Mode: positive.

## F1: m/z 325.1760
55.0547=28; 83.0856=33; 126.0916=96 C7H12NO+; 136.0760=88 C8H10NO+; 164.0705=999 C9H10NO2+; 165.0740=109; 182.0815=692 C9H12NO3+; 183.0849=85; 265.0792=23; 282.1059=53
Best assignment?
C16H25N2O5+; most likely C16H24N2O5 as [M+H]+. No structure assigned. A better scan would help confirm this. RT = 2.7 min

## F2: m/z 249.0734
55.0548=117 C4H7+; 59.0496=375 C3H7O+; 83.0491=117 C5H7O+; 95.0856=128 C7H11+; 99.0440=100 C5H7O2+; 101.0598=198 C5H9O2+; 115.0757=123 C6H11O2+; 121.1012=99 C9H13+; 124.0871=149; 125.0905=110; 149.0960=188; 150.1279=652; 159.0801=184; 177.0919=104; 185.1177=95; 187.0756=127; 189.0913=100; 249.0731=999 C11H14NaO5+ precursor
What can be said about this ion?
C11H14NaO5+; most likely C11H14O5 as [M+Na]+. No structure assigned. Another ion of the same compound would help confirm this. RT = 2.7 min

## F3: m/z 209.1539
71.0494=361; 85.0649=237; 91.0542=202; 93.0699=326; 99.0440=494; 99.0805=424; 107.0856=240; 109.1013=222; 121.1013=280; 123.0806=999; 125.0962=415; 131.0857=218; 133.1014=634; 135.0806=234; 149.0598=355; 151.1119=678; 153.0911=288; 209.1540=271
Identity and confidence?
Mass differences fit C4H8 to 153.0911. Small ions: 153.0911 C9H13O2+, 151.1119 C10H15O+, 135.0806 C9H11O+, 133.1014 C10H13+, 125.0962 C8H13O+, 123.0806 C8H11O+, 121.1013 C9H13+, 109.1013 C8H13+, 107.0856 C8H11+, 99.0805 C6H11O+, 99.0440 C5H7O2+, 93.0699 C7H9+, 91.0542 C7H7+, 85.0649 C5H9O+, 71.0494 C4H7O+. Possible markers: 91.0542 (benzyl or tropylium). RT = 2.7 min

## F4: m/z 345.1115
86.0601=999 C4H8NO+; 87.0634=35; 243.0318=56 C10H11O5S+; 260.0584=280 C10H14NO5S+ loss of C4H7NO; 261.0620=42; 262.0552=68; 286.0740=35; 327.1006=154 C14H19N2O5S+ loss of H2O; 328.1040=37; 329.0973=39; 345.1112=615 C14H21N2O6S+ precursor
Annotation?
C14H21N2O6S+; most likely C14H20N2O6S as [M+H]+. No structure assigned. A better scan would help confirm this. RT = 2.7 min

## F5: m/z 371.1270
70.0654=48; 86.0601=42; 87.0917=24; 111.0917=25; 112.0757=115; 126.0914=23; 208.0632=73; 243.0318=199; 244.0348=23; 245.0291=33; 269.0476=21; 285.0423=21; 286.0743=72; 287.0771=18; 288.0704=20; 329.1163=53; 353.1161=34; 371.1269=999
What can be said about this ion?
Mass differences fit H2O to 353.1161, C2H2O to 329.1163. Small ions: 126.0914 C7H12NO+, 112.0757 C6H10NO+, 111.0917 C6H11N2+, 87.0917 C4H11N2+, 86.0601 C4H8NO+, 70.0654 C4H8N+. Possible markers: 70.0654 (proline immonium). Formula candidates: C19H20ClN4O2+ 0.44; C16H23N2O6S+ 0.41. RT = 2.7 min

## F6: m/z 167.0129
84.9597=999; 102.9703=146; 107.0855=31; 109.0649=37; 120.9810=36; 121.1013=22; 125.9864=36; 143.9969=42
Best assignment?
Reads as inorganic or metal-containing ion. RT = 2.7 min

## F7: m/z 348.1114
86.0601=999 C4H8NO+; 87.0634=105; 89.0596=21; 209.1176=46 C12H17O3+; 245.0289=82; 246.0322=27; 262.0554=264; 263.0593=87; 288.0705=29; 329.0970=121; 330.1007=55; 348.1112=325 C14H22NO7S+ precursor
Annotation?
Best ion formula, uncertain: C14H22NO7S+. Another ion of the same compound would help confirm this. RT = 2.7 min

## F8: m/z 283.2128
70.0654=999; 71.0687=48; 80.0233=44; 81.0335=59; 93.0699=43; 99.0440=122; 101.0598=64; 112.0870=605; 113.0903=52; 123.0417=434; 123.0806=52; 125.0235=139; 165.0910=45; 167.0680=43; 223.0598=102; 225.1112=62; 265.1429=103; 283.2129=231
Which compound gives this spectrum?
Small ions: 112.0870 C5H10N3+, 81.0335 C5H5O+, 70.0654 C4H8N+. Possible markers: 70.0654 (proline immonium). RT = 2.8 min

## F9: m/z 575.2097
57.0365=47; 84.9323=51; 91.8880=167; 131.0493=541 C9H7O+; 132.0527=129; 163.0752=529 C10H11O2+; 164.0792=84; 282.2042=54; 302.8425=61; 319.1173=57 C17H19O6+; 381.7512=63; 382.2001=52; 447.2607=62; 508.6543=61; 558.7708=70; 575.2096=999 C27H36NaO12+ precursor
Annotation?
Best ion formula, uncertain: C27H36NaO12+. RT = 2.8 min

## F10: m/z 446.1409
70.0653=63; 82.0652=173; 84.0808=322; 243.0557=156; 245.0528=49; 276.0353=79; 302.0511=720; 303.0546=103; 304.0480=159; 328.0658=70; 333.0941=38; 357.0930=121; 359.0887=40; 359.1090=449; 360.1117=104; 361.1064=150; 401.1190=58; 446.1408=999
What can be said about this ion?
Small ions: 84.0808 C5H10N+, 82.0652 C5H8N+, 70.0653 C4H8N+. Possible markers: 84.0808 (lysine or pipecolate immonium). RT = 2.8 min

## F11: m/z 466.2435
70.1016=54; 76.8864=53; 78.0440=58; 86.0964=118; 91.8892=117; 122.1090=70; 249.1121=999 C14H17O4+; 250.1156=152; 252.3069=78; 265.1251=65; 267.1217=71; 303.8523=67; 317.0638=69
What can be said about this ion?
Best ion formula, uncertain: C24H36NO8+. A better scan would help confirm this. RT = 2.8 min

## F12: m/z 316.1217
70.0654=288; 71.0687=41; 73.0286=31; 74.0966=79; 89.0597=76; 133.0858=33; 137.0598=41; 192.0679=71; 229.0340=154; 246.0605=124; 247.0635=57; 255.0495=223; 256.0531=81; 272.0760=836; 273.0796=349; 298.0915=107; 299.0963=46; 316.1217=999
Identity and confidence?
Small ions: 89.0597 C4H9O2+, 74.0966 C4H12N+, 70.0654 C4H8N+. Possible markers: 70.0654 (proline immonium). RT = 2.8 min

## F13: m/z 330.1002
86.0601=42 C4H8NO+; 93.0700=34 C7H9+; 99.0440=51 C5H7O2+; 133.1017=38 C10H13+; 135.0806=36 C9H11O+; 137.0601=56 C8H9O2+; 149.0599=280 C9H9O2+; 151.0755=114 C9H11O2+; 161.0596=40 C10H9O2+; 163.0748=39 C10H11O2+; 184.0431=70 C8H10NO2S+; 189.0914=60 C12H13O2+; 209.1178=59 C12H17O3+; 227.0369=48 C10H11O4S+; 260.0581=39 C10H14NO5S+ loss of C4H6O; 287.1277=46; 313.1068=39; 330.1003=999 C14H20NO6S+ precursor
What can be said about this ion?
Best ion formula, uncertain: C14H20NO6S+. RT = 2.9 min

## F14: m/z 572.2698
107.0492=34; 131.0493=44 C9H7O+; 151.0754=44 C9H11O2+; 161.0597=58 C10H9O2+; 163.0752=188 C10H11O2+; 167.0703=999 C9H11O3+; 168.0736=92; 177.0910=34; 179.0704=45 C10H11O3+; 181.0860=93 C10H13O3+; 193.0862=242 C11H13O3+; 194.0894=28; 233.1171=56 C14H17O3+; 237.1119=34; 355.1537=73; 387.1799=49; 405.1903=110 C22H29O7+; 406.1936=29
What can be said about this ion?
[M+NH4]+ of C27H38O12; a weak lead is Ssioriside, COc1cc(CC(CO)C(COC2OCC(O)C(O)C2O)Cc2cc(OC)c(O)c(OC)c2)cc(OC)c1O or something close to it. Likely class: Lignan glycosides. RT = 2.9 min.
Possible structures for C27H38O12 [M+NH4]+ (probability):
Ssioriside, COc1cc(CC(CO)C(COC2OCC(O)C(O)C2O)Cc2cc(OC)c(O)c(OC)c2)cc(OC)c1O, p=0.69
none of these, p=0.31

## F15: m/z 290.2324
83.0856=127 C6H11+; 85.0648=119 C5H9O+; 99.0439=182 C5H7O2+; 109.0649=110 C7H9O+; 109.1012=493 C8H13+; 123.0804=189 C8H11O+; 126.0914=98; 127.0754=105 C7H11O2+; 127.1118=532 C8H15O+; 133.1013=111 C10H13+; 149.1326=92 C11H17+; 151.1118=250 C10H15O+; 173.1328=120 C13H17+; 191.1434=206 C13H19O+ loss of C2H13NO3; 209.1535=709 C13H21O2+ loss of C2H11NO2; 210.1573=99; 227.1640=999 C13H23O3+ loss of C2H9NO; 228.1674=133
Identity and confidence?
C15H32NO4+; most likely C15H28O4 as [M+NH4]+. No structure assigned. RT = 2.9 min

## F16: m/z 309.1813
55.0547=155 C4H7+; 83.0856=340 C6H11+; 86.0965=104 C5H12N+; 95.0854=53 C7H11+; 96.0443=370 C5H6NO+; 100.0756=111 C5H10NO+; 109.0646=65 C7H9O+; 123.0442=115 C7H7O2+; 123.0805=95 C8H11O+; 125.0963=48 C8H13O+; 126.0915=999 C7H12NO+; 127.0947=105; 130.0862=51 C6H12NO2+; 166.0864=355 C9H12NO2+; 181.0237=148 C7H5N2O4+; 291.1700=557 C16H23N2O3+ loss of H2O; 292.1730=102; 309.1808=679 C16H25N2O4+ precursor
What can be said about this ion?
Best ion formula, uncertain: C16H25N2O4+. A better scan would help confirm this. RT = 2.9 min

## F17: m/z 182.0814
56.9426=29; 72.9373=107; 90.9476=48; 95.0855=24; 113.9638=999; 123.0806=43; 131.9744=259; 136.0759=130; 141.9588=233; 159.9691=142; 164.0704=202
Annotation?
Best ion formula, uncertain: C9H12NO3+. Some main peaks are unassigned, so the spectrum may be mixed. RT = 2.9 min

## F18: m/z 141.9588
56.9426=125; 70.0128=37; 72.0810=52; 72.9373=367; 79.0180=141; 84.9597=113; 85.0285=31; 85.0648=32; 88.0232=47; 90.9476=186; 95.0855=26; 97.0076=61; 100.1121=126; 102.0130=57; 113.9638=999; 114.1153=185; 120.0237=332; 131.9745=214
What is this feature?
Reads as inorganic or metal-containing ion. RT = 3.0 min

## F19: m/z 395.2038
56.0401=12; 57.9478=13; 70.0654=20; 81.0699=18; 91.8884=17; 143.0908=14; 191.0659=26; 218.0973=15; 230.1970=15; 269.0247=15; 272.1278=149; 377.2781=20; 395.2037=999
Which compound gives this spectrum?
Small ions: 81.0699 C6H9+, 70.0654 C4H8N+. RT = 3.0 min

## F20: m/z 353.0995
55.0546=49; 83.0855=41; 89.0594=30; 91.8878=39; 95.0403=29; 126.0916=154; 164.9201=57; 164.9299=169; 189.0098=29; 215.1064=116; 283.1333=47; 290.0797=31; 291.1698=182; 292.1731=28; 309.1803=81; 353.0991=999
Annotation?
Best ion formula, uncertain: C18H18NaO6+. Another ion of the same compound would help confirm this. RT = 3.0 min

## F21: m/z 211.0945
88.0756=119; 93.0698=200 C7H9+; 95.0855=207 C7H11+; 98.9841=999; 105.0333=349 C7H5O+; 105.0697=110 C8H9+; 107.0855=121 C8H11+; 109.0649=145 C7H9O+; 109.1012=108 C8H13+; 111.0804=102 C7H11O+; 125.0959=107 C8H13O+ loss of CH3NaO3; 133.1011=137; 147.1169=137; 149.0597=632; 167.0700=120; 179.0704=294; 195.1018=105; 211.0944=315 C9H16NaO4+ precursor
Identity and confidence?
Best ion formula, uncertain: C9H16NaO4+. Another ion of the same compound would help confirm this. RT = 3.1 min

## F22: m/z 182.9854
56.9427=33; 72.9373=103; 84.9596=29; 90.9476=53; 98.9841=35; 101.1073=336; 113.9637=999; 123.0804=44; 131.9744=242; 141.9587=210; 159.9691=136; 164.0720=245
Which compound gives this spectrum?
Reads as inorganic or metal-containing ion. RT = 3.1 min

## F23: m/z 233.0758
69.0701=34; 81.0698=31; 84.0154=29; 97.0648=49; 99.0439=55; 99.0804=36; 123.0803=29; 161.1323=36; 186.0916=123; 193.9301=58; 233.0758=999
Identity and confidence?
Small ions: 99.0439 C5H7O2+, 81.0698 C6H9+. RT = 3.1 min

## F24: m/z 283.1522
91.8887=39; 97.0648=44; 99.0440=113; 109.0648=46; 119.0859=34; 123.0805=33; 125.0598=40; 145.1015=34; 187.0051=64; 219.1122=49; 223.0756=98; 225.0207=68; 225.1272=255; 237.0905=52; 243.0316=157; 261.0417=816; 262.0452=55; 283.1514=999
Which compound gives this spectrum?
Small ions: 109.0648 C7H9O+, 99.0440 C5H7O2+, 97.0648 C6H9O+. RT = 3.1 min

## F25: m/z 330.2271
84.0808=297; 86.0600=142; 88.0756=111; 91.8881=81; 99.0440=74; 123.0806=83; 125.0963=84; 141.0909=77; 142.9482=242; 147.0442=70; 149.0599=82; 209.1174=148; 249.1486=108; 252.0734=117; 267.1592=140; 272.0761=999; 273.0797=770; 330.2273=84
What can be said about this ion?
Best ion formula, uncertain: C17H32NO5+. A better scan would help confirm this. Some main peaks are unassigned, so the spectrum may be mixed. RT = 3.1 min

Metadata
Organism: Homo sapiens
Acquired on: Q Exactive
Method: positive mode, Q Exactive
Clinical group: schizophrenia
Material: stool
Project: Schizophrenia and aging study
